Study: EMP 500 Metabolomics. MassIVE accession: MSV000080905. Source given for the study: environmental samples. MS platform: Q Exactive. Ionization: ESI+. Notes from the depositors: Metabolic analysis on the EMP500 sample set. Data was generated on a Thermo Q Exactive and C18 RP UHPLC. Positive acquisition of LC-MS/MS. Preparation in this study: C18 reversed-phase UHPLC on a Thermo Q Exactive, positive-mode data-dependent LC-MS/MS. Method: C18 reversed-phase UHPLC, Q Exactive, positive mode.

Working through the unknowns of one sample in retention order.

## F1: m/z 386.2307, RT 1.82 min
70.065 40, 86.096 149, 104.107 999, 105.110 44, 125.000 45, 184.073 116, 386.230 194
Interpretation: Small ions: 104.107 C5H14NO+, 86.096 C5H12N+. Often a marker: 104.107 (choline); isomers are possible. Tentative formulas, best first: C23H32NO4+ (score 0.50, explains 85%). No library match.

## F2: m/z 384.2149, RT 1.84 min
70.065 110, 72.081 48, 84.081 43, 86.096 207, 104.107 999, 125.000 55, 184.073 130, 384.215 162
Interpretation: A weak lead: LPC 8:0, C16H34NO7P, [M+H]+.
Assigned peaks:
- 384.215 = C16H35NO7P+ (precursor)
- 184.073 = C5H15NO4P+
- 125.000 = C2H6O4P+
- 104.107 = C5H14NO+
- 86.096 = C5H12N+
- 84.081 = C5H10N+
- 72.081 = C4H10N+
- 70.065 = C4H8N+

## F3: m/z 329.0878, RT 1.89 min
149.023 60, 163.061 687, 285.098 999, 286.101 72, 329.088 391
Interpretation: Ion formula probably C15H13N4O5+.
Assigned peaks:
- 329.088 = C15H13N4O5+ (precursor)
- 285.098 = C14H13N4O3+ (CO2 lost)
- 163.061 = C7H7N4O+
- 149.023 = C8H5O3+

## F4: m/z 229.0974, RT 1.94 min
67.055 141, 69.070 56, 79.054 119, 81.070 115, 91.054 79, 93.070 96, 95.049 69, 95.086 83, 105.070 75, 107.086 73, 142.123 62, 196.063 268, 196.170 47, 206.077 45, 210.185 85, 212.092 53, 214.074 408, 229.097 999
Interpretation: Small ions: 107.086 C8H11+, 105.070 C8H9+, 95.086 C7H11+, 95.049 C6H7O+, 93.070 C7H9+, 91.054 C7H7+, 81.070 C6H9+, 79.054 C6H7+, 69.070 C5H9+, 67.055 C5H7+. Often a marker: 91.054 (benzyl or tropylium); isomers are possible. Tentative formulas, best first: C13H13N2O2+ (score 0.36, explains 76%). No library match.

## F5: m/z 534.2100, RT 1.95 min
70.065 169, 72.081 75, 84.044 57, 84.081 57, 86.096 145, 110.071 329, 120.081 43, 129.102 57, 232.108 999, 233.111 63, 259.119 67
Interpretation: Ion formula probably C22H36N3O10S+. This ion alone may not settle the call.
Assigned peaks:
- 232.108 = C12H14N3O2+
- 129.102 = C6H13N2O+
- 120.081 = C8H10N+
- 110.071 = C5H8N3+
- 86.096 = C5H12N+
- 84.081 = C5H10N+
- 84.044 = C4H6NO+
- 72.081 = C4H10N+
- 70.065 = C4H8N+

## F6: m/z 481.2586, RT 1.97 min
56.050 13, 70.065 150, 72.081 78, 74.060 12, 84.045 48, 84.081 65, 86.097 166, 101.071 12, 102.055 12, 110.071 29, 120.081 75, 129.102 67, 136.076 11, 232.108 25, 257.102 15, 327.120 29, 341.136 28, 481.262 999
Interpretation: Small ions: 136.076 C8H10NO+, 120.081 C8H10N+, 110.071 C5H8N3+, 102.055 C4H8NO2+, 101.071 C4H9N2O+, 86.097 C5H12N+, 84.081 C5H10N+, 84.045 C4H6NO+, 74.060 C3H8NO+, 72.081 C4H10N+, 70.065 C4H8N+, 56.050 C3H6N+. Often a marker: 120.081 (phenylalanine immonium), 110.071 (histidine immonium), 86.097 (leucine or isoleucine immonium); isomers are possible. Tentative formulas, best first: C30H33N4O2+ (score 0.10, explains 88%). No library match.

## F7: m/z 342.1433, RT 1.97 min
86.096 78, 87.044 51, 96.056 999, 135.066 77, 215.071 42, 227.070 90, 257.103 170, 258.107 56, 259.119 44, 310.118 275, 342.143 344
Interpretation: Likely formula C18H19N3O4 ([M+H]+, ion C18H20N3O4+). Class: Carboxylic acids and derivatives. This scan alone may not settle the call.
Structure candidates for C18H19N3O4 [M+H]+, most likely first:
- O=C(NCCCC(NC(=O)c1cccnc1)C(=O)O)c1ccccc1 (in silico): 0.11
- O=C(NCCCC(NC(=O)c1ccccc1)C(=O)O)c1cccnc1 (in silico): 0.09
- something else: 0.80
Assigned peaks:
- 342.143 = C18H20N3O4+ (precursor)
- 310.118 = C17H16N3O3+ (CH4O lost)
- 227.070 = C14H11O3+
- 215.071 = C13H11O3+
- 96.056 = C4H6N3+
- 87.044 = C4H7O2+
- 86.096 = C5H12N+

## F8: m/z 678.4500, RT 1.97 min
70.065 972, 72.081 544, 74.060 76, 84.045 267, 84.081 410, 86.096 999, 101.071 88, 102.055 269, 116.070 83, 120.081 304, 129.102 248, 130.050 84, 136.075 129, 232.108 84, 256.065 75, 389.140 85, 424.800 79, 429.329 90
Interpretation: Small ions: 136.075 C8H10NO+, 130.050 C5H8NO3+, 129.102 C6H13N2O+, 120.081 C8H10N+, 116.070 C5H10NO2+, 102.055 C4H8NO2+, 101.071 C4H9N2O+, 86.096 C5H12N+, 84.081 C5H10N+, 84.045 C4H6NO+, 74.060 C3H8NO+, 72.081 C4H10N+, 70.065 C4H8N+. Often a marker: 120.081 (phenylalanine immonium), 86.096 (leucine or isoleucine immonium), 84.081 (lysine or pipecolate immonium); isomers are possible. Formula: undetermined. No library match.

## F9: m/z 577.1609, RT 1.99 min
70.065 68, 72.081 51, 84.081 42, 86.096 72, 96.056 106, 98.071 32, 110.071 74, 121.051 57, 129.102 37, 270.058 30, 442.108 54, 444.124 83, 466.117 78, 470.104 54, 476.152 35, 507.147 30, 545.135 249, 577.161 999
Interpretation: Precursor loses CH4O to 545.135. Tentative formulas, best first: C21H29N4O15+ (score 0.81, explains 93%). Top candidate: [M+H]+ of C21H28N4O15. Assuming C21H29N4O15+: fragment formulas: 545.135 C20H25N4O14+, 507.147 C19H27N2O14+, 476.152 C18H26N3O12+, 470.104 C18H20N3O12+, 444.124 C17H22N3O11+, 442.108 C17H20N3O11+, 129.102 C6H13N2O+, 121.051 C5H5N4+, 110.071 C5H8N3+, 98.071 C4H8N3+, 96.056 C4H6N3+, 86.096 C5H12N+, 84.081 C5H10N+, 72.081 C4H10N+, 70.065 C4H8N+. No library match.

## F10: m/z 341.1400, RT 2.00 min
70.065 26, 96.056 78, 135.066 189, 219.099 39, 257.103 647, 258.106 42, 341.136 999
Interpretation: Small ions: 135.066 C6H7N4+, 96.056 C4H6N3+. Tentative formulas, best first: C18H18FN4O2+ (score 0.15, explains 96%). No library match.

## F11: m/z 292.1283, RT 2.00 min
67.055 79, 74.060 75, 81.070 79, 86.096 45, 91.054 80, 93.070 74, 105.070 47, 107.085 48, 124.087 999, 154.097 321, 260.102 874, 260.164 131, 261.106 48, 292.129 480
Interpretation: Precursor loses CH4O to 260.102. Tentative formulas, best first: C14H18N3O4+ (score 0.60, explains 85%). Top candidate: [M+H]+ of C14H17N3O4. Assuming C14H18N3O4+: fragments: 260.102 C13H14N3O3+, 154.097 C7H12N3O+, 124.087 C6H10N3+, 107.085 C8H11+, 105.070 C8H9+, 93.070 C7H9+, 91.054 C7H7+, 86.096 C5H12N+, 81.070 C6H9+, 74.060 C3H8NO+, 67.055 C5H7+. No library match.

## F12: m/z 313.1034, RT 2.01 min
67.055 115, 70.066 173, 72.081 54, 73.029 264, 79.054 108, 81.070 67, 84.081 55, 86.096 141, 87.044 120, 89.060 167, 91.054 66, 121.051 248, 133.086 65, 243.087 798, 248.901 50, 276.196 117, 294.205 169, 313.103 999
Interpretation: Small ions: 133.086 C6H13O3+, 121.051 C5H5N4+, 91.054 C7H7+, 89.060 C4H9O2+, 87.044 C4H7O2+, 86.096 C5H12N+, 84.081 C5H10N+, 81.070 C6H9+, 79.054 C6H7+, 73.029 C3H5O2+, 72.081 C4H10N+, 70.066 C4H8N+, 67.055 C5H7+. Often a marker: 89.060 (polyethylene glycol unit), 86.096 (leucine or isoleucine immonium), 70.066 (proline immonium); isomers are possible. Tentative formulas, best first: C14H13N6O3+ (score 0.21, explains 83%). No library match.

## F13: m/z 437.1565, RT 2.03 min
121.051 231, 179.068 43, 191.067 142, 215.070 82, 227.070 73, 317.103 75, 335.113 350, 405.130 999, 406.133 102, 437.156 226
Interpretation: Ion formula probably C21H21N6O5+.
Assigned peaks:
- 437.156 = C21H21N6O5+ (precursor)
- 405.130 = C20H17N6O4+ (CH4O lost)
- 335.113 = C18H15N4O3+
- 317.103 = C18H13N4O2+
- 227.070 = C14H11O3+
- 215.070 = C13H11O3+
- 191.067 = C7H7N6O+
- 179.068 = C6H7N6O+
- 121.051 = C5H5N4+

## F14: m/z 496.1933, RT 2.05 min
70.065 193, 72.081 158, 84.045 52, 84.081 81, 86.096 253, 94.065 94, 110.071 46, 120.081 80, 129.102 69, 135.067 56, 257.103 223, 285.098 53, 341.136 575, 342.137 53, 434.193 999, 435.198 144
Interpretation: Small ions: 129.102 C6H13N2O+, 120.081 C8H10N+, 94.065 C6H8N+, 86.096 C5H12N+, 84.081 C5H10N+, 84.045 C4H6NO+, 72.081 C4H10N+, 70.065 C4H8N+. Often a marker: 86.096 (leucine or isoleucine immonium), 70.065 (proline immonium); isomers are possible. Formula: undetermined. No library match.

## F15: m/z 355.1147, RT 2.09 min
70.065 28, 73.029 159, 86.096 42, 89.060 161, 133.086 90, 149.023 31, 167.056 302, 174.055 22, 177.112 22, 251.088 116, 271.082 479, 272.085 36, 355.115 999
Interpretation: Small ions: 167.056 C6H7N4O2+, 133.086 C6H13O3+, 89.060 C4H9O2+, 86.096 C5H12N+, 73.029 C3H5O2+, 70.065 C4H8N+. Often a marker: 133.086 (polyethylene glycol unit), 89.060 (polyethylene glycol unit); isomers are possible. Tentative formulas, best first: C16H15N6O4+ (score 0.21, explains 93%). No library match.

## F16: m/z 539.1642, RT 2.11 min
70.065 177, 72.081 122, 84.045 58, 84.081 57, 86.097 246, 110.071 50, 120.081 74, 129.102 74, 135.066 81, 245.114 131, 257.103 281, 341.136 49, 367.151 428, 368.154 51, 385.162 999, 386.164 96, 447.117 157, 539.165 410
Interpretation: Small ions: 135.066 C6H7N4+, 129.102 C6H13N2O+, 120.081 C8H10N+, 86.097 C5H12N+, 84.081 C5H10N+, 84.045 C4H6NO+, 72.081 C4H10N+, 70.065 C4H8N+. Often a marker: 86.097 (leucine or isoleucine immonium), 70.065 (proline immonium); isomers are possible. Formula: undetermined. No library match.

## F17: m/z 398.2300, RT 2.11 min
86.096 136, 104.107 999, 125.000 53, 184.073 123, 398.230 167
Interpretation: Likely the lipid LPC 9:0 (C17H36NO7P, [M+H]+).
Assigned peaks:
- 398.230 = C17H37NO7P+ (precursor)
- 184.073 = C5H15NO4P+
- 125.000 = C2H6O4P+
- 104.107 = C5H14NO+
- 86.096 = C5H12N+

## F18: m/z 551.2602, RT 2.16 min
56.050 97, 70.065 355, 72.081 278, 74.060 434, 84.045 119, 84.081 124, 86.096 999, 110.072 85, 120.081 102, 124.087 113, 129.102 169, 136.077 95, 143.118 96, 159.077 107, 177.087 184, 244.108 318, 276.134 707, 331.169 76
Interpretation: Possibly a dimer of the ion at 276.134. Small ions: 143.118 C7H15N2O+, 129.102 C6H13N2O+, 120.081 C8H10N+, 86.096 C5H12N+, 84.081 C5H10N+, 84.045 C4H6NO+, 74.060 C3H8NO+, 72.081 C4H10N+, 70.065 C4H8N+, 56.050 C3H6N+. Often a marker: 86.096 (leucine or isoleucine immonium), 70.065 (proline immonium); isomers are possible. Formula: undetermined. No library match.

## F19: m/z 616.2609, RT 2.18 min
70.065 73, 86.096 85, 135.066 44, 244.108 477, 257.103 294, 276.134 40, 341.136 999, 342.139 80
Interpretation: Small ions: 86.096 C5H12N+, 70.065 C4H8N+. Formula: undetermined. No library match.

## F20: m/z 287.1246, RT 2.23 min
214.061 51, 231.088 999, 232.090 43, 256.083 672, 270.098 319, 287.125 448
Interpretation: Ion formula probably C13H15N6O2+.
Assigned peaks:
- 287.125 = C13H15N6O2+ (precursor)
- 270.098 = C13H12N5O2+ (NH3 lost)
- 256.083 = C12H10N5O2+ (CH5N lost)
- 231.088 = C11H11N4O2+ (C2H4N2 lost)
- 214.061 = C11H8N3O2+ (C2H7N3 lost)

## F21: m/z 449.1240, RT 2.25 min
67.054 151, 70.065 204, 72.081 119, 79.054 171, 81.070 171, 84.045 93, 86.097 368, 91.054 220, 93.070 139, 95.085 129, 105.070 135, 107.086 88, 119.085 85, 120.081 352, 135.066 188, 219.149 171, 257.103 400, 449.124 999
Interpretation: Small ions: 120.081 C8H10N+, 119.085 C9H11+, 107.086 C8H11+, 105.070 C8H9+, 95.085 C7H11+, 93.070 C7H9+, 91.054 C7H7+, 86.097 C5H12N+, 84.045 C4H6NO+, 81.070 C6H9+, 79.054 C6H7+, 72.081 C4H10N+, 70.065 C4H8N+, 67.054 C5H7+. Often a marker: 120.081 (phenylalanine immonium), 91.054 (benzyl or tropylium), 86.097 (leucine or isoleucine immonium); isomers are possible. Formula: undetermined. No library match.

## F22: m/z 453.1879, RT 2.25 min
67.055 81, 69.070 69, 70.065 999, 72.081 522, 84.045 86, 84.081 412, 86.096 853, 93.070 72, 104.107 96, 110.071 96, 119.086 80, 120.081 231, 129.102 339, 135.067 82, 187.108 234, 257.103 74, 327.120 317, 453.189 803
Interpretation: Small ions: 129.102 C6H13N2O+, 120.081 C8H10N+, 119.086 C9H11+, 110.071 C5H8N3+, 104.107 C5H14NO+, 93.070 C7H9+, 86.096 C5H12N+, 84.081 C5H10N+, 84.045 C4H6NO+, 72.081 C4H10N+, 70.065 C4H8N+, 69.070 C5H9+, 67.055 C5H7+. Often a marker: 120.081 (phenylalanine immonium), 86.096 (leucine or isoleucine immonium), 84.081 (lysine or pipecolate immonium); isomers are possible. Tentative formulas, best first: C22H25N6O5+ (score 0.08, explains 97%). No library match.

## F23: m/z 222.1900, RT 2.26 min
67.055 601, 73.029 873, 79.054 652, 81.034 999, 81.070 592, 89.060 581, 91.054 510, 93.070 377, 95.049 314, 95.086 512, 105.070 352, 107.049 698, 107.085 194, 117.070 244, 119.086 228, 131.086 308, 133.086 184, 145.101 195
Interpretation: Formula: undetermined. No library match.

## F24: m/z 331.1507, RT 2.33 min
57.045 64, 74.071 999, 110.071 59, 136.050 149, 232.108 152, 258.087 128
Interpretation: Likely formula C15H18N6O3 ([M+H]+, ion C15H19N6O3+). Class: Benzodioxoles.
Structure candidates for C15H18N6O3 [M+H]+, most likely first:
- CNC(N)=NC(=O)Nc1nc(Cc2ccc3c(c2)OCO3)cn1C: 0.50
- CN(C(=N)N)C(=O)Nc1nc(Cc2ccc3c(c2)OCO3)cn1C (in silico): 0.06
- something else: 0.44
Assigned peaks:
- 258.087 = C13H12N3O3+ (C2H7N3 lost)
- 232.108 = C12H14N3O2+ (C3H5N3O lost)
- 136.050 = C6H6N3O+
- 110.071 = C5H8N3+
- 57.045 = C2H5N2+

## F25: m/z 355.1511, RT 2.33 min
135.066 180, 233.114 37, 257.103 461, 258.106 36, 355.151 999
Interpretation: Ion formula probably C19H24NaO5+. This ion alone may not settle the call.
